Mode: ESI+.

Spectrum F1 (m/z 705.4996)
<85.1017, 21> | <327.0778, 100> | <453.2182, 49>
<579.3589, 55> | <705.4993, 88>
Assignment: Ion formula probably C45H70O4P+. Observed at 11.0 min.

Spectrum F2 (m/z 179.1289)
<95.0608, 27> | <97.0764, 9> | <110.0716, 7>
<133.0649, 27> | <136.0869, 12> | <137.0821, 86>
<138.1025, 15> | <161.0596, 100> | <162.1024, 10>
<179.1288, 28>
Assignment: Ion formula C9H15N4+; adduct and structure open. This scan alone may not settle the call. Observed at 11.0 min.
Annotated peaks: 95.0608: C5H7N2+; 97.0764: C5H9N2+; 110.0716: C5H8N3+; 136.0869: C7H10N3+; 137.0821: C6H9N4+; 138.1025: C7H12N3+; 162.1024: C9H12N3+; 179.1288: C9H15N4+ (precursor)

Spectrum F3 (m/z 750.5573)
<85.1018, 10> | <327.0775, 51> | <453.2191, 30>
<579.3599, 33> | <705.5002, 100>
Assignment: By mass alone: 85.1018 C6H13+. Tentative formulas, best first: C49H72N3O3+ (82% of fragment height). Observed at 11.0 min.

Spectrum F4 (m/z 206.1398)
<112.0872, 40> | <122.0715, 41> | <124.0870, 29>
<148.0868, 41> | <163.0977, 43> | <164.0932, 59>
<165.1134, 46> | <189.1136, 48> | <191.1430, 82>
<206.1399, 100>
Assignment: Ion formula C10H16N5+; adduct and structure open. Observed at 11.1 min.
Annotated peaks: 112.0872: C5H10N3+; 122.0715: C6H8N3+; 124.0870: C6H10N3+; 148.0868: C8H10N3+; 163.0977: C8H11N4+; 164.0932: C7H10N5+; 165.1134: C8H13N4+; 189.1136: C10H13N4+; 206.1399: C10H16N5+ (precursor)

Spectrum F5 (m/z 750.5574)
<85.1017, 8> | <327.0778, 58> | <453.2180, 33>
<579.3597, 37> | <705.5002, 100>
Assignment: By mass alone: 85.1017 C6H13+. Tentative formulas, best first: C49H72N3O3+ (79% of fragment height). Observed at 11.1 min.

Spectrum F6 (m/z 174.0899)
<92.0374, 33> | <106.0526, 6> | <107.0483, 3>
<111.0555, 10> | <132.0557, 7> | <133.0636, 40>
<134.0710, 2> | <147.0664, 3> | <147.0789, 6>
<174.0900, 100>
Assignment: Neutral losses: HCN to 147.0789. By mass alone: 132.0557 C7H6N3+. Observed at 10.9 min.

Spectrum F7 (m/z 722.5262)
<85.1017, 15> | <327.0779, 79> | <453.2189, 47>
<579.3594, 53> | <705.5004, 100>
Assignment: Ion formula probably C45H73NO4P+. Observed at 11.1 min.

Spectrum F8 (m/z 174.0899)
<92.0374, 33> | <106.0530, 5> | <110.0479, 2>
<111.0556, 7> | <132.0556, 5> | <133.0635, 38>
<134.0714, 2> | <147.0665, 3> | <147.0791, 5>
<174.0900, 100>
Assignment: Neutral losses: HCN to 147.0791. By mass alone: 147.0665 C7H7N4+, 134.0714 C7H8N3+, 132.0556 C7H6N3+. Observed at 11.0 min.

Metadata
Acquired on: Q Exactive
Preparation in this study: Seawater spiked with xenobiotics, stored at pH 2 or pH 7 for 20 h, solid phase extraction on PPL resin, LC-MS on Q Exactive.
Material: 25 xenobiotic standards
Run type: standard
Project: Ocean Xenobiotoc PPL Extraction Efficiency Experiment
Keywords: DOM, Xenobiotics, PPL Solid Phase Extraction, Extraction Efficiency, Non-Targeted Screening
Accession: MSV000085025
